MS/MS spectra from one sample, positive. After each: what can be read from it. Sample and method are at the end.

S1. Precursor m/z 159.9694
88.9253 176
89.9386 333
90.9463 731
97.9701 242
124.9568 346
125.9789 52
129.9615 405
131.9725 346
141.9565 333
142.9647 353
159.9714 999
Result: Tentative composition C4H2NO4S+. A better scan would help confirm this. RT 0.9 min.

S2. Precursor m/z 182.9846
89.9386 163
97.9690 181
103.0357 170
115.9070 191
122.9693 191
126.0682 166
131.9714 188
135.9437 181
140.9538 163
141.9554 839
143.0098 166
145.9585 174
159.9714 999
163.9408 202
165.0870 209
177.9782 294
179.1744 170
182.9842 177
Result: Likely inorganic or metal-containing ion. A better scan would help confirm this. Confidence 0.78. RT 0.9 min.

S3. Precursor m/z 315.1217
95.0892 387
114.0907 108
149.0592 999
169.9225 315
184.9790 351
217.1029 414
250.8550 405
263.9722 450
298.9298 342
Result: Tentative composition C16H20NaO5+. A better scan would help confirm this. Some main peaks are unassigned, so the spectrum may be mixed. RT 1.1 min.

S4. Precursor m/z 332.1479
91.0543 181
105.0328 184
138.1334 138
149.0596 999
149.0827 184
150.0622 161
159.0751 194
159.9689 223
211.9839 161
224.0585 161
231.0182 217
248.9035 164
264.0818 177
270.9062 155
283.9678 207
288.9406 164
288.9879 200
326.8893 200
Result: Tentative composition C18H22NO5+. A better scan would help confirm this. Some main peaks are unassigned, so the spectrum may be mixed. RT 1.1 min.

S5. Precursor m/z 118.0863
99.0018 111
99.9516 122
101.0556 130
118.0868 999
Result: Tentative composition C5H12NO2+. RT 0.8 min.

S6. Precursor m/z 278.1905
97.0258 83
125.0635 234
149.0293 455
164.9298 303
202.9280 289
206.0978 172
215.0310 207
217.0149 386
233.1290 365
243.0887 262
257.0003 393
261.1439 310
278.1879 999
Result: Tentative composition C20H24N+. A better scan would help confirm this. Some main peaks are unassigned, so the spectrum may be mixed. RT 1.0 min.

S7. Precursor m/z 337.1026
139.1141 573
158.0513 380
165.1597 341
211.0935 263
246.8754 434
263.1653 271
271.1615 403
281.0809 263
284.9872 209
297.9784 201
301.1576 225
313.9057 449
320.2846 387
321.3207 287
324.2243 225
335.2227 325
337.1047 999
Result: Tentative composition C18H18NaO5+. Another ion of the same compound would help confirm this. Some main peaks are unassigned, so the spectrum may be mixed. RT 1.0 min.

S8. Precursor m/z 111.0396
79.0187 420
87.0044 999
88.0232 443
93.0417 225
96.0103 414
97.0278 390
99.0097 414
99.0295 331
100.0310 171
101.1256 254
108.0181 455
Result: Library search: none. No formula scored well. RT 1.1 min.

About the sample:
Sample origin: Homo sapiens
Mass spectrometer: maXis
This injection: clinical group: healthy; material: skin swab, Armpit; time: week 8; method: C18 positive ESI, maXis Q-TOF; treatment: personal products resumed
Dataset: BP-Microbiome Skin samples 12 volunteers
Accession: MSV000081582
